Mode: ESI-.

{"Id": 1, "ParentMz": 710.6294, "data": [[221.1953, 0.03], [265.2124, 0.10], [266.2236, 0.05], [295.2297, 0.03], [314.2726, 0.02], [350.3524, 0.02], [351.3550, 0.02], [366.3784, 0.08], [367.3501, 0.17], [367.3767, 0.09], [381.3702, 0.03], [408.3918, 0.18], [410.3947, 0.32], [411.3994, 0.05], [422.4044, 0.17], [423.4015, 0.10], [664.6260, 1.00, "C42H82NO4- (loss of CH2O2)"], [665.6350, 0.46], [666.6084, 0.05]]}
Assignment: Composition C43H84NO6-; not identified further. This scan alone may not settle the call. Eluted at 357 s. CE 20.

{"Id": 2, "ParentMz": 710.6280, "data": [[265.2209, 0.10], [266.2232, 0.03], [366.3749, 0.04, "C24H48NO-"], [367.3558, 0.18, "C24H47O2-"], [392.3952, 0.06], [408.3908, 0.08], [410.4055, 0.23], [411.3810, 0.02], [411.4078, 0.07], [422.4034, 0.25], [423.4029, 0.04], [648.0172, 0.05], [664.6259, 1.00, "C42H82NO4- (loss of CH2O2)"], [665.6271, 0.54], [666.6365, 0.10, "C42H84NO4- (loss of CO2)"]]}
Assignment: Composition C43H84NO6-; not identified further. This scan alone may not settle the call. Eluted at 359 s. CE 20.

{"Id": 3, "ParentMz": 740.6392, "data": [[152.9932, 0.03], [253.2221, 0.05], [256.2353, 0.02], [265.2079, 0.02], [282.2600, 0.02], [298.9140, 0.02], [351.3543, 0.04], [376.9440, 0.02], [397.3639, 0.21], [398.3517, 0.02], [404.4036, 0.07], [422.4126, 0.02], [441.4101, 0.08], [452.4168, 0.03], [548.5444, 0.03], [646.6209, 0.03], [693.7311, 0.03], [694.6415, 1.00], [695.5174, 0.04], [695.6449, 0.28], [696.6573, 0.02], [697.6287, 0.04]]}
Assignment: Composition C44H86NO7-; not identified further. This scan alone may not settle the call. Eluted at 360 s. CE 20.

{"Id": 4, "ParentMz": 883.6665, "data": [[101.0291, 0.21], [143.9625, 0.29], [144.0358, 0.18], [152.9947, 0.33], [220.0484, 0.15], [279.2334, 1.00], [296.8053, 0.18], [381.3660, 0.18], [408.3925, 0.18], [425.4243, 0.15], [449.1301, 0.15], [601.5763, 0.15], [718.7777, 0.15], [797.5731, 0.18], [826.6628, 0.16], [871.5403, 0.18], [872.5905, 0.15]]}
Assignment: Best ion formula, uncertain: C54H91O9-. Eluted at 360 s. CE 20.

{"Id": 5, "ParentMz": 710.6296, "data": [[253.2138, 0.06], [265.2197, 0.16], [266.2156, 0.03], [278.2519, 0.03], [349.3510, 0.03], [366.3718, 0.09, "C24H48NO-"], [367.3531, 0.13], [380.4062, 0.05], [392.3976, 0.07], [408.3828, 0.04, "C26H50NO2-"], [410.4022, 0.22, "C26H52NO2-"], [412.4034, 0.04], [422.4000, 0.29, "C27H52NO2-"], [423.3951, 0.03], [423.4171, 0.08], [628.6036, 0.09, "C42H78NO2- (loss of CH6O4)"], [632.5887, 0.02], [633.6417, 0.02], [664.6227, 1.00, "C42H82NO4- (loss of CH2O2)"], [665.6268, 0.64], [666.6226, 0.11], [710.6263, 0.02, "C43H84NO6- (precursor)"]]}
Assignment: Composition C43H84NO6-; not identified further. This scan alone may not settle the call. Eluted at 360 s. CE 20.

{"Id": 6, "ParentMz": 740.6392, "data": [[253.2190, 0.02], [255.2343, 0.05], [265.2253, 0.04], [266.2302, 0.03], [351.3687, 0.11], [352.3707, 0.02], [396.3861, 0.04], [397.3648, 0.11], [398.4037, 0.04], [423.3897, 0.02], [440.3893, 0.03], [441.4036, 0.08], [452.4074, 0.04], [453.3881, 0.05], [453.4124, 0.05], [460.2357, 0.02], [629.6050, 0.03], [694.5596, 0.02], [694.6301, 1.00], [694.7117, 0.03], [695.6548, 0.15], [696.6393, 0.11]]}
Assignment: Composition C44H86NO7-; not identified further. This scan alone may not settle the call. Eluted at 360 s. CE 20.

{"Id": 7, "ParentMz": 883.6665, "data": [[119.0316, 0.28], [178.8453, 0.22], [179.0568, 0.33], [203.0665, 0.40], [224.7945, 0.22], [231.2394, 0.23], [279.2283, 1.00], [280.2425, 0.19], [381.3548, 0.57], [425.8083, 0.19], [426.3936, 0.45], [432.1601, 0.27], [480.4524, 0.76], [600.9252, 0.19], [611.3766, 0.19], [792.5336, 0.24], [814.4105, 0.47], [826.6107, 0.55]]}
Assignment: Best ion formula, uncertain: C54H91O9-. This scan alone may not settle the call. Eluted at 360 s. CE 20.

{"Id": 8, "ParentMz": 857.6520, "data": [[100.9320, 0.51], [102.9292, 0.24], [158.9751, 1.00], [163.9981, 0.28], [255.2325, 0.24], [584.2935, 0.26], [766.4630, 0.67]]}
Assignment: Best ion formula, uncertain: C52H89O9-. Some main peaks are unassigned, so the spectrum may be mixed. Eluted at 361 s. CE 20.

{"Id": 9, "ParentMz": 740.6406, "data": [[255.2394, 0.17], [265.2302, 0.05], [277.2149, 0.09], [279.2323, 0.08, "C18H31O2-"], [281.2466, 0.04], [282.2364, 0.06], [351.3556, 0.06], [381.3662, 0.03], [392.3908, 0.08, "C26H50NO-"], [397.3785, 0.05], [422.4085, 0.03], [440.4034, 0.08], [507.2830, 0.05], [676.6259, 0.04], [694.6353, 1.00, "C43H84NO5- (loss of CH2O2)"], [695.6376, 0.21], [696.6577, 0.27], [697.6320, 0.04]]}
Assignment: Composition C44H86NO7-; not identified further. This scan alone may not settle the call. Eluted at 361 s. CE 20.

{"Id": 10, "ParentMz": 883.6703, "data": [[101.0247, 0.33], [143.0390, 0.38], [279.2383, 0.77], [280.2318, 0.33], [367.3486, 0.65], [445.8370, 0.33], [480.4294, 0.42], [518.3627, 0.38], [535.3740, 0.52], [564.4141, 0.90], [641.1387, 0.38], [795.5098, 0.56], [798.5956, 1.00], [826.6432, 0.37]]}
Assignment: Best ion formula, uncertain: C54H91O9-. This scan alone may not settle the call. Eluted at 362 s. CE 20.

{"Id": 11, "ParentMz": 710.6309, "data": [[137.0091, 0.03], [265.2104, 0.04], [349.3245, 0.03], [366.3743, 0.09, "C24H48NO-"], [367.3615, 0.09], [381.4036, 0.04], [392.3789, 0.06], [393.3792, 0.04], [404.3745, 0.03], [409.3843, 0.06], [410.4034, 0.28], [411.4241, 0.04], [422.4291, 0.04], [422.5095, 0.08], [423.4018, 0.10], [629.6558, 0.04], [632.5966, 0.05, "C41H78NO3- (loss of C2H6O3)"], [664.4667, 0.03], [664.6254, 1.00, "C42H82NO4- (loss of CH2O2)"], [664.6845, 0.04], [665.6288, 0.54], [666.6455, 0.08]]}
Assignment: Composition C43H84NO6-; not identified further. This scan alone may not settle the call. Eluted at 362 s. CE 20.

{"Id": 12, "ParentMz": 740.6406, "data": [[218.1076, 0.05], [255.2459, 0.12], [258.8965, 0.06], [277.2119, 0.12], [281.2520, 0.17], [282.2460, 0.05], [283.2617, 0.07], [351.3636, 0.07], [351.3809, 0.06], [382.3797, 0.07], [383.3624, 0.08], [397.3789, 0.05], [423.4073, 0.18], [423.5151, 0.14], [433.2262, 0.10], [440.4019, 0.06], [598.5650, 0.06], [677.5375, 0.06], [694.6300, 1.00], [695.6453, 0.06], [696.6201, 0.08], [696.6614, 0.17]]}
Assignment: Composition C44H86NO7-; not identified further. This scan alone may not settle the call. Eluted at 362 s. CE 20.

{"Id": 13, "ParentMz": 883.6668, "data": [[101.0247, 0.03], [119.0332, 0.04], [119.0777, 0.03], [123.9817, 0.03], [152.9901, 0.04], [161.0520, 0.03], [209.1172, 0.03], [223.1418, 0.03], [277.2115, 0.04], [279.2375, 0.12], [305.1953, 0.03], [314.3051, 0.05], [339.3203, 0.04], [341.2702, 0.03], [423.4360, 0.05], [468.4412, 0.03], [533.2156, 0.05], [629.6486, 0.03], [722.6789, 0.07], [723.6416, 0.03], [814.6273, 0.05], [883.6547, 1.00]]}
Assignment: Best ion formula, uncertain: C54H91O9-. This scan alone may not settle the call. Eluted at 363 s. CE 20.

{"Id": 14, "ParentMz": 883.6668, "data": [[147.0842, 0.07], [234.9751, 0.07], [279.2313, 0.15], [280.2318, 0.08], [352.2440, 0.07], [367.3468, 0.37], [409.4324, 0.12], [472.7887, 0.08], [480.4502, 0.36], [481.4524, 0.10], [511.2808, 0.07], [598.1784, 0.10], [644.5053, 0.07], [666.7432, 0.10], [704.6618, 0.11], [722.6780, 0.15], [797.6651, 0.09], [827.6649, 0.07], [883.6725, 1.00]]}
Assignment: Best ion formula, uncertain: C54H91O9-. This scan alone may not settle the call. Eluted at 363 s. CE 20.

{"Id": 15, "ParentMz": 883.6667, "data": [[101.0241, 0.11, "C4H5O3-"], [117.9575, 0.15], [143.0344, 0.17, "C6H7O4-"], [146.9335, 0.11], [149.0441, 0.11], [156.9811, 0.13], [279.2337, 0.59, "C18H31O2-"], [332.1419, 0.11, "C22H20O3-•"], [425.3824, 0.24], [426.4047, 0.22], [427.4038, 0.15], [463.9199, 0.11], [480.4343, 1.00, "C34H56O-•"], [480.4682, 0.19, "C35H60-•"], [481.4359, 0.39], [518.3806, 0.12], [535.3608, 0.11, "C31H51O7-"], [717.3926, 0.11], [723.6827, 0.18], [817.5466, 0.33], [826.6481, 0.58], [827.6454, 0.11, "C51H87O8- (loss of C3H4O)"]]}
Assignment: Best ion formula, uncertain: C54H91O9-. This scan alone may not settle the call. Eluted at 363 s. CE 20.

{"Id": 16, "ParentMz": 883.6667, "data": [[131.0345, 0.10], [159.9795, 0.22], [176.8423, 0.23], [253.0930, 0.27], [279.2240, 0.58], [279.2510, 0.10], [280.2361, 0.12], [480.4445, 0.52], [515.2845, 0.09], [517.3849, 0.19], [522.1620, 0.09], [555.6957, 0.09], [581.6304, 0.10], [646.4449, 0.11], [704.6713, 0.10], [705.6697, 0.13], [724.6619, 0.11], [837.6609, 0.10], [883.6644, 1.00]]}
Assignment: Best ion formula, uncertain: C54H91O9-. This scan alone may not settle the call. Eluted at 364 s. CE 20.

{"Id": 17, "ParentMz": 754.6581, "data": [[253.2153, 0.06], [265.2140, 0.03], [344.3781, 0.05], [366.3833, 0.04], [393.3687, 0.12], [410.3962, 0.02], [411.3872, 0.14, "C29H49N-•"], [436.4588, 0.02], [454.4214, 0.06], [466.4420, 0.02], [467.4233, 0.03], [670.4695, 0.02], [690.6600, 0.03], [692.6258, 0.02], [708.5540, 0.02], [708.6489, 1.00, "C44H86NO5- (loss of CH2O2)"], [709.6480, 0.26], [710.6530, 0.14], [711.1688, 0.03], [711.6478, 0.05, "C44H87O6- (loss of HNCO)"]]}
Assignment: Composition C45H88NO7-; not identified further. This scan alone may not settle the call. Eluted at 373 s. CE 20.

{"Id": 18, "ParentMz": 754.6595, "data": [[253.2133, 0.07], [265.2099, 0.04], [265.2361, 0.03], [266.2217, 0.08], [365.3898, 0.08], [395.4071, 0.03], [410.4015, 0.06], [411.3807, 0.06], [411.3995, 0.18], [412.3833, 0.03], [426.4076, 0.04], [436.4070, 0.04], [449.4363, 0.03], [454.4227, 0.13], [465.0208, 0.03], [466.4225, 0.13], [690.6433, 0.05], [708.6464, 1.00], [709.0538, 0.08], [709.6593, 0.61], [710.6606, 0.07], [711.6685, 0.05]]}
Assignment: Composition C45H88NO7-; not identified further. Eluted at 374 s. CE 20.

{"Id": 19, "ParentMz": 754.6612, "data": [[279.2226, 0.02], [282.2373, 0.04], [365.3815, 0.05], [410.4069, 0.04], [411.3918, 0.16], [412.3894, 0.05], [413.3936, 0.03], [436.4347, 0.06], [454.4228, 0.05], [466.4264, 0.08, "C29H56NO3-"], [672.6290, 0.03], [708.6517, 1.00, "C44H86NO5- (loss of CH2O2)"], [709.6536, 0.47], [710.1574, 0.06], [710.6676, 0.19, "C44H88NO5- (loss of CO2)"], [711.6491, 0.05, "C44H87O6- (loss of HNCO)"], [725.6298, 0.03]]}
Assignment: Composition C45H88NO7-; not identified further. This scan alone may not settle the call. Eluted at 375 s. CE 20.

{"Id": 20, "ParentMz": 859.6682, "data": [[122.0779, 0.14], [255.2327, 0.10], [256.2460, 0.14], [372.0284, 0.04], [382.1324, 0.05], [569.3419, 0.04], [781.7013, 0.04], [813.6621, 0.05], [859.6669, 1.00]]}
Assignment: Best ion formula, uncertain: C52H91O9-. Eluted at 376 s. CE 20.

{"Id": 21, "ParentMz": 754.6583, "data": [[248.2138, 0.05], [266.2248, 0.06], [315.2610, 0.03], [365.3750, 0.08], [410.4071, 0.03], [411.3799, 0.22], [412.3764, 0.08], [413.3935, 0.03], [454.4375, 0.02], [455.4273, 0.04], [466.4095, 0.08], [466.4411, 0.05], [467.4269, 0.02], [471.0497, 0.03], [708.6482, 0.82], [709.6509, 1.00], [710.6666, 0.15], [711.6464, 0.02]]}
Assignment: Composition C45H88NO7-; not identified further. This scan alone may not settle the call. Some main peaks are unassigned, so the spectrum may be mixed. Eluted at 376 s. CE 20.

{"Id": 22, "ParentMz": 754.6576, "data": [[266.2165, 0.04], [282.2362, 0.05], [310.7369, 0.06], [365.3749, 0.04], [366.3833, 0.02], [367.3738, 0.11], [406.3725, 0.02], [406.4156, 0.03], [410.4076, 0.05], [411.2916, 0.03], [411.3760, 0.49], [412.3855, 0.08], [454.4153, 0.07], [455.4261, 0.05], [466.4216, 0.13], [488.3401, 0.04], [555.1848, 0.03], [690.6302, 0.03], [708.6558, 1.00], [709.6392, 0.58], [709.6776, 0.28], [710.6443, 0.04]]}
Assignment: Composition C45H88NO7-; not identified further. This scan alone may not settle the call. Eluted at 377 s. CE 20.

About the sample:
Listed for the study as a whole: Arabidopsis thaliana, Oryza sativa, Solanum melongena, blank sample
MS platform: Waters XEVO-G2QTOF
Data set: A lipidome atlas in MS-DIAL 4 (Plants study)
